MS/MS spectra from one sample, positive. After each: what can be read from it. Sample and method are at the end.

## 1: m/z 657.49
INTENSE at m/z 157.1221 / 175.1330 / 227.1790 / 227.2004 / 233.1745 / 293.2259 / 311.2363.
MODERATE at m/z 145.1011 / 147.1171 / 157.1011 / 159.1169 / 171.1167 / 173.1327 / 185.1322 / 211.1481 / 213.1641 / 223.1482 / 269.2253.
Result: Low-mass fragments fit 147.1171 C11H15+. Retention 3857 s.

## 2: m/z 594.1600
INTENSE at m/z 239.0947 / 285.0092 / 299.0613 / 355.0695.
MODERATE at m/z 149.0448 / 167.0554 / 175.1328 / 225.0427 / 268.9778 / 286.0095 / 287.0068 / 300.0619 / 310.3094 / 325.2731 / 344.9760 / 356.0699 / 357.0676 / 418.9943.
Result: Reads as siloxane background ion. Estimated probability 0.95. Retention 3856 s.

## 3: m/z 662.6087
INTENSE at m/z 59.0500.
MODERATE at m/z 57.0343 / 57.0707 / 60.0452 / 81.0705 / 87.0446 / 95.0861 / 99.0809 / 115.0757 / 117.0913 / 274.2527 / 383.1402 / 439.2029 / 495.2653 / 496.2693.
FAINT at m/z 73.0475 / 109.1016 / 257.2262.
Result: Low-mass fragments fit 117.0913 C6H13O2+, 115.0757 C6H11O2+, 99.0809 C6H11O+, 95.0861 C7H11+, 87.0446 C4H7O2+, 81.0705 C6H9+, 60.0452 C2H6NO+, 59.0500 C3H7O+, 57.0707 C4H9+, 57.0343 C3H5O+. Retention 3852 s.

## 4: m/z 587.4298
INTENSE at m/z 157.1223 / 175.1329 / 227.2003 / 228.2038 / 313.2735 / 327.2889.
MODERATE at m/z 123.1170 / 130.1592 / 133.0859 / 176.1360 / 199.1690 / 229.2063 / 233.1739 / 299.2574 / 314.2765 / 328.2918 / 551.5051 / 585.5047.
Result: Low-mass fragments fit 130.1592 C8H20N+, 123.1170 C9H15+. Retention 3856 s.

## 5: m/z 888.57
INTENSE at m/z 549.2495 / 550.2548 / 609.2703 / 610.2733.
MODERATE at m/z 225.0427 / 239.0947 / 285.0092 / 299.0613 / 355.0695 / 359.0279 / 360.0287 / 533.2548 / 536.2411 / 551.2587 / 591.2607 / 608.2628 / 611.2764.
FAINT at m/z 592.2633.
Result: Best ion formula, uncertain: C55H75N4O6+. The selected precursor is its M+1 isotope peak. Retention 3864 s.

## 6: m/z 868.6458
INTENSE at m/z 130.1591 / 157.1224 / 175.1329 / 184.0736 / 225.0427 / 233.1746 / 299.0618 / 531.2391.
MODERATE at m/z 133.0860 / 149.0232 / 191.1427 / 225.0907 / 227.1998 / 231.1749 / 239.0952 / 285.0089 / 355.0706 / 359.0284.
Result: No annotation. Retention 3850 s.

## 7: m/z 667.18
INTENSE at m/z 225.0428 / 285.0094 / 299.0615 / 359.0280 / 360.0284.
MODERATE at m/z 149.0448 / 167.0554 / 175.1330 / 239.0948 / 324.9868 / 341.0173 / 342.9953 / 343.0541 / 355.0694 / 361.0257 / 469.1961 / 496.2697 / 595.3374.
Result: Reads as siloxane background ion. Estimated probability 0.95. Retention 3852 s.

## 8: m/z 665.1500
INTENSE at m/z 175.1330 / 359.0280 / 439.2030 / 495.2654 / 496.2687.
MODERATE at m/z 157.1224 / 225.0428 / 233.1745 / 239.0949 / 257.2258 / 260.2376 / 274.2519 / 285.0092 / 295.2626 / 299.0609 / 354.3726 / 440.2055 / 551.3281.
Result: Reads as siloxane background ion. Estimated probability 0.95. Retention 3859 s.

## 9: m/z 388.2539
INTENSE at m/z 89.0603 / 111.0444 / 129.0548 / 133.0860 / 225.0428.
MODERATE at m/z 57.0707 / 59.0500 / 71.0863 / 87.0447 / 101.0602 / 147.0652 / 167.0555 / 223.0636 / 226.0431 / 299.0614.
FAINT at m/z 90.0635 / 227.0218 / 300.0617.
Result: Low-mass fragments fit 111.0444 C6H7O2+, 101.0602 C5H9O2+, 89.0603 C4H9O2+, 87.0447 C4H7O2+, 71.0863 C5H11+, 59.0500 C3H7O+, 57.0707 C4H9+. Possible markers: 89.0603 (polyethylene glycol unit). Retention 3851 s.

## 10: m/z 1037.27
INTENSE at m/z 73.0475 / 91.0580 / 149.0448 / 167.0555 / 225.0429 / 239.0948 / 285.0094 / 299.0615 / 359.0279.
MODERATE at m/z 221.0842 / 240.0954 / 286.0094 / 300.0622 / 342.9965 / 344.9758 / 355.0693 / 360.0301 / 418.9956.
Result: Reads as siloxane background ion. Estimated probability 0.95. Retention 3858 s.

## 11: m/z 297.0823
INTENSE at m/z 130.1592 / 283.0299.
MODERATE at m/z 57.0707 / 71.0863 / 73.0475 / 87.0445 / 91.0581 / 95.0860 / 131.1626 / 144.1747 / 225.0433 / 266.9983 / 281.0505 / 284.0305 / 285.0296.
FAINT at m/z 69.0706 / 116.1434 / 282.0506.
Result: Low-mass fragments fit 95.0860 C7H11+, 87.0445 C4H7O2+, 71.0863 C5H11+, 57.0707 C4H9+. Retention 3867 s.

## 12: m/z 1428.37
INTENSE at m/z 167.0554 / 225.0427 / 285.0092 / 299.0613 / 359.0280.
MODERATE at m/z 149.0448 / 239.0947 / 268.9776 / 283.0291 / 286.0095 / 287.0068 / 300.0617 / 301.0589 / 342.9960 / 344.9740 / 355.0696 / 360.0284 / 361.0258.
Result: Reads as siloxane background ion. Estimated probability 0.95. Retention 3866 s.

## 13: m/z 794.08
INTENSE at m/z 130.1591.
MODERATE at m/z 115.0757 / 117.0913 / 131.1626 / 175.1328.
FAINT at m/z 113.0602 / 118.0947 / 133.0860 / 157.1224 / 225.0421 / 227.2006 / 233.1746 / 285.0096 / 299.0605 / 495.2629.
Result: Low-mass fragments fit 130.1591 C8H20N+, 117.0913 C6H13O2+, 115.0757 C6H11O2+. Retention 3846 s.

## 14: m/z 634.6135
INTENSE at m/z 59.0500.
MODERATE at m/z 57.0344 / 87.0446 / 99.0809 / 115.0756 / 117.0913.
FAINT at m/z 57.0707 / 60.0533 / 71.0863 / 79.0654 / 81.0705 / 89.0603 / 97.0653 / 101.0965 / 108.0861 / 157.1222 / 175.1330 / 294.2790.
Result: Low-mass fragments fit 117.0913 C6H13O2+, 115.0756 C6H11O2+, 99.0809 C6H11O+, 87.0446 C4H7O2+, 59.0500 C3H7O+, 57.0344 C3H5O+. Retention 3860 s.

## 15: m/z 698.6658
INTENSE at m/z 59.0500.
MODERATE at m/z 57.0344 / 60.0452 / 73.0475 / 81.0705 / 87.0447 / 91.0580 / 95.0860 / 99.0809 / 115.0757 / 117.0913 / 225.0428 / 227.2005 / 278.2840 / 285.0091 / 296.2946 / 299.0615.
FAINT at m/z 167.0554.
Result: Low-mass fragments fit 117.0913 C6H13O2+, 115.0757 C6H11O2+, 99.0809 C6H11O+, 95.0860 C7H11+, 87.0447 C4H7O2+, 81.0705 C6H9+, 60.0452 C2H6NO+, 59.0500 C3H7O+, 57.0344 C3H5O+. Retention 3865 s.

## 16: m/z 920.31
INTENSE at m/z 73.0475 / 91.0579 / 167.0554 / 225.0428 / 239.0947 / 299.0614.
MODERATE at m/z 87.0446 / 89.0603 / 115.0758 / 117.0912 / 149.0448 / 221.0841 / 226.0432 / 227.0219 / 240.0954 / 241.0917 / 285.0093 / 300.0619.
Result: Reads as siloxane background ion. Estimated probability 0.95. Retention 3858 s.

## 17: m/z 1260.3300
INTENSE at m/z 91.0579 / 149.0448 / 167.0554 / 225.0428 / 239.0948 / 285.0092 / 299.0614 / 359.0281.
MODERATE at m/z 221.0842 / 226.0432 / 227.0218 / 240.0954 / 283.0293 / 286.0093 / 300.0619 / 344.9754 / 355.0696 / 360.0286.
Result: Reads as siloxane background ion. Estimated probability 0.95. Retention 3846 s.

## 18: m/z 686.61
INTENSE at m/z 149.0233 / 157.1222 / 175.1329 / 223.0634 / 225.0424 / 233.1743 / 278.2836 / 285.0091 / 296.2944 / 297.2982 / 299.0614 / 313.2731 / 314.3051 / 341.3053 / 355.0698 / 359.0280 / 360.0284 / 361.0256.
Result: No confident match or formula. Retention 3849 s.

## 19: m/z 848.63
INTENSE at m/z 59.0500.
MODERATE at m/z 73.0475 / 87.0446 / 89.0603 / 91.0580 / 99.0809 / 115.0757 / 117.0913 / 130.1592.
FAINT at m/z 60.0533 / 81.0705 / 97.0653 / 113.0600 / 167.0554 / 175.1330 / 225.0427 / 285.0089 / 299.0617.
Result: Low-mass fragments fit 130.1592 C8H20N+, 117.0913 C6H13O2+, 115.0757 C6H11O2+, 99.0809 C6H11O+, 89.0603 C4H9O2+, 87.0446 C4H7O2+, 59.0500 C3H7O+. Retention 3862 s.

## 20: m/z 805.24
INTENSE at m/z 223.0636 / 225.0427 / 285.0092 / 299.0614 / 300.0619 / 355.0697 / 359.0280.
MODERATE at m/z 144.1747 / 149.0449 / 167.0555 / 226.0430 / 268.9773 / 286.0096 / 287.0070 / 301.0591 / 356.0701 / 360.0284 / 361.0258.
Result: Reads as siloxane background ion. Estimated probability 0.95. Retention 3851 s.

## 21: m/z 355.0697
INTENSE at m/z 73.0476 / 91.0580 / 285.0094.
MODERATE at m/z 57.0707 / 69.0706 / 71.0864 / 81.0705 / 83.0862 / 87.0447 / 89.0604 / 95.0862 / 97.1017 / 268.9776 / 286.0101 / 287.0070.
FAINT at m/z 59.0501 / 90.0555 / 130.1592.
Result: Reads as siloxane background ion. Estimated probability 0.95. Retention 3852 s.

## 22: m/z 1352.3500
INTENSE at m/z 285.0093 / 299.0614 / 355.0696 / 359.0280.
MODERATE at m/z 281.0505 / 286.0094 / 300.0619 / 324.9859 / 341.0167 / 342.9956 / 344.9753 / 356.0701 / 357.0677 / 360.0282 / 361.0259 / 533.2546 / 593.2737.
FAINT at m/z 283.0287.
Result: Reads as siloxane background ion. Estimated probability 0.95. Retention 3860 s.

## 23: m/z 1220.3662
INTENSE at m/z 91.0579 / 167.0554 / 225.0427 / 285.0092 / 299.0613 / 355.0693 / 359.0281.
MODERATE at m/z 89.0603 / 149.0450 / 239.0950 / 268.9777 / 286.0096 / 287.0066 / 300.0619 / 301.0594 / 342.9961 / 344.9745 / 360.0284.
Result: Reads as siloxane background ion. Estimated probability 0.95. Retention 3850 s.

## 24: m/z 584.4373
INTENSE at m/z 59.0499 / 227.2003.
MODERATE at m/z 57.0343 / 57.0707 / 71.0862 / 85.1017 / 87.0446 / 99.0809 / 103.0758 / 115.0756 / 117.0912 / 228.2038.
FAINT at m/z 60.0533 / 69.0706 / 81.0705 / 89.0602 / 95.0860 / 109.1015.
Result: Low-mass fragments fit 117.0912 C6H13O2+, 115.0756 C6H11O2+, 103.0758 C5H11O2+, 99.0809 C6H11O+, 87.0446 C4H7O2+, 85.1017 C6H13+, 71.0862 C5H11+, 59.0499 C3H7O+, 57.0707 C4H9+, 57.0343 C3H5O+. Retention 3860 s.

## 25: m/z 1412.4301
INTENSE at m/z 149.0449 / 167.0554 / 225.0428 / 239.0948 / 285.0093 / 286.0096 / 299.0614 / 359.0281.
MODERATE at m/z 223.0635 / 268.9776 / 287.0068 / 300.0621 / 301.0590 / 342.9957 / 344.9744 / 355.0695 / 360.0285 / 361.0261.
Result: Reads as siloxane background ion. Estimated probability 0.95. Retention 3865 s.

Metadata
Sample origin: Theonella swinhoei
Instrument: Q Exactive
Preparation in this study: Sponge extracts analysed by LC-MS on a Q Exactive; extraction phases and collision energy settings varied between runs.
Project: Theonella swinhoei (white chemotype)
